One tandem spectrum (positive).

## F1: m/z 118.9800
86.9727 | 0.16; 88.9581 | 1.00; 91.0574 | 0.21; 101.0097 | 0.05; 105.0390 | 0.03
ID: Likely inorganic or metal-containing ion. (p = 0.80). Retention time: 10.2 min.

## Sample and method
Organism: Homo sapiens
Instrument: LTQ Orbitrap Velos (Thermo Scientific)
Material: maternal plasma
Data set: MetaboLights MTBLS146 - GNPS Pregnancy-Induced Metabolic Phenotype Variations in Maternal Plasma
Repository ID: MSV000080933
